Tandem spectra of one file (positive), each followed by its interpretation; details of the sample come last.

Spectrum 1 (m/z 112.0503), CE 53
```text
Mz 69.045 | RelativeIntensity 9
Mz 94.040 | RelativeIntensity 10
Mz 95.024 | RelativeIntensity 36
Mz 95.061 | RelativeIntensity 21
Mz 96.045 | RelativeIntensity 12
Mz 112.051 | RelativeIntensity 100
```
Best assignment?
[M+H]+ of C4H5N3O, probably Cytosine, N=c1ccnc(O)[nH]1. Likely class: Diazines. Estimated probability 0.76. It comes off at 1285 s.
Structure candidates for C4H5N3O [M+H]+, most likely first: 76% Cytosine, N=c1ccnc(O)[nH]1 | 24% not listed
Assigned peaks: 112.051 precursor | 95.024 C4H3N2O+ (loss of NH3) | 94.040 C4H4N3+ (loss of H2O) | 69.045 C3H5N2+ (loss of HNCO)

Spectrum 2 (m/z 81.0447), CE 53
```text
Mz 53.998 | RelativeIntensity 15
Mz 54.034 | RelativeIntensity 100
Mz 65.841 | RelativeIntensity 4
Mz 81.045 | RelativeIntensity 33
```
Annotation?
Ion C4H5N2+, likely [M+H]+ of C4H4N2; structure open. Estimated probability 0.88. It comes off at 1288 s.
Structure candidates for C4H4N2 [M+H]+, most likely first: 29% Pyrimidine, c1cncnc1 | 7% Pyridazine, c1ccnnc1 | 7% Pyrazine, c1cnccn1 | 57% not listed
Assigned peaks: 81.045 precursor | 54.034 C3H4N+ (loss of HCN)

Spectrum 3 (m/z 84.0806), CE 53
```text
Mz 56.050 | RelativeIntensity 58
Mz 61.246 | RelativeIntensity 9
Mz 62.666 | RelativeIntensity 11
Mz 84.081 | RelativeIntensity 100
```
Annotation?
Ion C5H10N+, likely [M+H]+ of C5H9N; structure open. This scan alone may not settle the call. Estimated probability 0.80. The spectrum may be mixed. It comes off at 1295 s.
Structure candidates for C5H9N [M+H]+, most likely first: 13% Pentanenitrile, CCCCC#N | 5% 2-Methylbutyronitrile, CCC(C)C#N | 82% not listed
Assigned peaks: 84.081 precursor | 56.050 C3H6N+ (loss of C2H4)

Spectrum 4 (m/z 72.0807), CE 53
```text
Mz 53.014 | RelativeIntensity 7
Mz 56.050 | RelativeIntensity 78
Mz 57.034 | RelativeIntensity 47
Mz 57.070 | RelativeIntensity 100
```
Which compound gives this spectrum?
Ion C4H10N+, likely [M+H]+ of C4H9N; structure open. It comes off at 1288 s.

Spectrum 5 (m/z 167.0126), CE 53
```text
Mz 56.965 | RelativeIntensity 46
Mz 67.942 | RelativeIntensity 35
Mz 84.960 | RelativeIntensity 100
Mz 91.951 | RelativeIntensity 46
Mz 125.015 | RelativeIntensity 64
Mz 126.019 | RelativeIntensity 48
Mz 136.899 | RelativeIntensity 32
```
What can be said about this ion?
Reads as inorganic or metal-containing ion. This scan alone may not settle the call. Estimated probability 0.78. It comes off at 1295 s.

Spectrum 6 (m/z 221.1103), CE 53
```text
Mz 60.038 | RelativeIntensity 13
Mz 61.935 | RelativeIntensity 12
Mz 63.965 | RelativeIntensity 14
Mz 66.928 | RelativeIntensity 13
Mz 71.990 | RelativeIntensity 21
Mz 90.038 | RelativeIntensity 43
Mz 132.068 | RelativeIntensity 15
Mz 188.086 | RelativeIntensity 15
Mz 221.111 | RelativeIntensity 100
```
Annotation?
Tentatively Xylazine, Cc1cccc(C)c1NC1=NCCCS1 (C12H16N2S, [M+H]+). Likely class: Benzene and substituted derivatives. Estimated probability 0.64. It comes off at 1289 s.
Structure candidates for C12H16N2S [M+H]+, most likely first: 64% Xylazine, Cc1cccc(C)c1NC1=NCCCS1 | 36% not listed
Assigned peaks: 221.111 precursor | 132.068 C8H8N2+• | 90.038 C3H8NS+ (loss of C9H9N) | 71.990 C2H2NS+ (loss of C10H15N)

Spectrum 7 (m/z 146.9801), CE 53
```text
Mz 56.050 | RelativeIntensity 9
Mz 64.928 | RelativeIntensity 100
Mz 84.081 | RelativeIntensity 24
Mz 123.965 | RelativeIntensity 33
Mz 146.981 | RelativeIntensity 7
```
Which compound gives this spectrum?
Reads as inorganic or metal-containing ion. Estimated probability 0.80. It comes off at 1292 s.

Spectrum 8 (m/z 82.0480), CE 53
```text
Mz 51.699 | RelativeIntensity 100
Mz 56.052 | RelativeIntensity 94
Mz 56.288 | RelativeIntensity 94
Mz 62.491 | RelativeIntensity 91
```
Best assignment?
The ion is C4H5N2+. The selected precursor is its M+1 isotope peak. It comes off at 1285 s.

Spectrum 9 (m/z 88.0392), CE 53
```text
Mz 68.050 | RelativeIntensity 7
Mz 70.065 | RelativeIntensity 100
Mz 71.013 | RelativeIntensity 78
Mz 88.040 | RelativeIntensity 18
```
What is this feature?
The ion is C3H6NO2+. The spectrum may be mixed. It comes off at 1292 s.

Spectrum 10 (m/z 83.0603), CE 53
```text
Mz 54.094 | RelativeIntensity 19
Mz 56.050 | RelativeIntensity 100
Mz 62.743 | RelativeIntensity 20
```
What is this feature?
Ion C4H7N2+, likely [M+H]+ of C4H6N2; structure open. This scan alone may not settle the call. Estimated probability 0.71. It comes off at 1291 s.
Structure candidates for C4H6N2 [M+H]+, most likely first: 37% Fomepizole, Cc1cn[nH]c1 | 11% 1-Methylimidazole, Cn1ccnc1 | 5% 4-methylimidazole, Cc1cnc[nH]1 | 47% not listed
Assigned peaks: 56.050 C3H6N+ (loss of HCN)

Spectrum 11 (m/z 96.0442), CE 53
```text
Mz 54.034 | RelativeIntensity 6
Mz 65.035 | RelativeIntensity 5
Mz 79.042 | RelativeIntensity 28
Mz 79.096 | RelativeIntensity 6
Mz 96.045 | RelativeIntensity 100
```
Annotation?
Ion C5H6NO+, likely [M+H]+ of C5H5NO; structure open. Estimated probability 0.77. It comes off at 1286 s.
Structure candidates for C5H5NO [M+H]+, most likely first: 41% Pyridine-N-oxide, [O-][n+]1ccccc1 | 3% nitrosomethylcyclobutadiene, O=NCC1=CC=C1 | 3% 3-nitrosobicyclo[2.1.0]pent-1(5)-ene, O=NC1CC2=CC21 | 53% not listed
Assigned peaks: 96.045 precursor | 79.042 C5H5N+• | 54.034 C3H4N+ (loss of C2H2O)

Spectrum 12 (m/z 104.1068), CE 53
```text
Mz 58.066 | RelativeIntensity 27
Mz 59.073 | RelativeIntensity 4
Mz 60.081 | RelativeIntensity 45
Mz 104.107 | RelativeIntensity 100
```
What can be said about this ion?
Tentatively Choline, C[N+](C)(C)CCO (C5H14NO, [M]+). Likely class: Organonitrogen compounds. Estimated probability 0.67. It comes off at 1288 s.
Structure candidates for C5H14NO [M]+, most likely first: 67% Choline, C[N+](C)(C)CCO | 33% not listed
Assigned peaks: 104.107 precursor | 60.081 C3H10N+ (loss of C2H4O) | 58.066 C3H8N+ (loss of C2H6O)

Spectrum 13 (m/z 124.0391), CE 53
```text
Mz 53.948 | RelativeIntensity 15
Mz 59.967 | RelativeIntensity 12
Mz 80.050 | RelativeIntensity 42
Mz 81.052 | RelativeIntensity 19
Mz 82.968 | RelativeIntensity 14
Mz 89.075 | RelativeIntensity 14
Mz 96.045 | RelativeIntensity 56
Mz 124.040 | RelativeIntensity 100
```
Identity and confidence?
Ion C6H6NO2+, likely [M+H]+ of C6H5NO2; structure open. Likely class: Pyridines and derivatives. This scan alone may not settle the call. Estimated probability 0.81. The spectrum may be mixed. It comes off at 1292 s.
Structure candidates for C6H5NO2 [M+H]+, most likely first: 44% nicotinic acid, O=C(O)c1cccnc1 | 11% Isonicotinic acid, O=C(O)c1ccncc1 | 3% 2-Hydroxy-4-imino-2,5-cyclohexadienone, NC1=CC(=O)C(=O)C=C1 | 42% not listed
Assigned peaks: 124.040 precursor | 96.045 C5H6NO+ (loss of CO) | 80.050 C5H6N+ (loss of CO2)

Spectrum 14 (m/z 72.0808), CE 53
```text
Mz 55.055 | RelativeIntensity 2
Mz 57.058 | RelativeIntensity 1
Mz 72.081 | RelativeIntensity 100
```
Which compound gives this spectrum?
Ion C4H10N+, likely [M+H]+ of C4H9N; structure open. This scan alone may not settle the call. Estimated probability 0.85. It comes off at 1291 s.
Structure candidates, most likely first: 38% Pyrrolidine, C1CCNC1 as [M+H]+ | 5% 1-amino-2-methylpropan-2-ol, CC(C)(O)CN as [M+H-H2O]+ | 57% not listed
Assigned peaks: 72.081 precursor | 55.055 C4H7+ (loss of NH3)

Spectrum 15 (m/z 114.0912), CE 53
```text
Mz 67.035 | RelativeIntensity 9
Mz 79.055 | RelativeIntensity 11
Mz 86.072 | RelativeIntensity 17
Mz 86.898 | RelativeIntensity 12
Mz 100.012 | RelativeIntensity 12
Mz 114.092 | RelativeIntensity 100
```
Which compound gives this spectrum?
Ion formula probably C6H12NO+. The spectrum may be mixed. It comes off at 1288 s.

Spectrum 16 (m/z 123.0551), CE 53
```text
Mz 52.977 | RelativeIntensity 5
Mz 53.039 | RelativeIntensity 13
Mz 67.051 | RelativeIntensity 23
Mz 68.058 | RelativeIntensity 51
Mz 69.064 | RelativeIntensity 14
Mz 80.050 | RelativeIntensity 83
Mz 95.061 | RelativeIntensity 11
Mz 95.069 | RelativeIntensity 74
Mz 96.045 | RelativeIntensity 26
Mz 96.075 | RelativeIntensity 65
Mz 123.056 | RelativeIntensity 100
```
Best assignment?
Nicotinamide, NC(=O)c1cccnc1; C6H6N2O, [M+H]+. No standard was run. The spectrum may be mixed. It comes off at 1295 s.

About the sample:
Sample origin: Rattus norvegicus
Acquired on: Thermo Q Exactive Orbitrap
Preparation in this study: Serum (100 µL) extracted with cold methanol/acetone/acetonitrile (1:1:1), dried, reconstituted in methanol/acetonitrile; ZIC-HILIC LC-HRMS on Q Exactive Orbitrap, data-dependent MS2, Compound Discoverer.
Treatment: fluoxetine
Dose: 15 mg/kg/day
Time: 3 weeks treatment
Material: serum
Health: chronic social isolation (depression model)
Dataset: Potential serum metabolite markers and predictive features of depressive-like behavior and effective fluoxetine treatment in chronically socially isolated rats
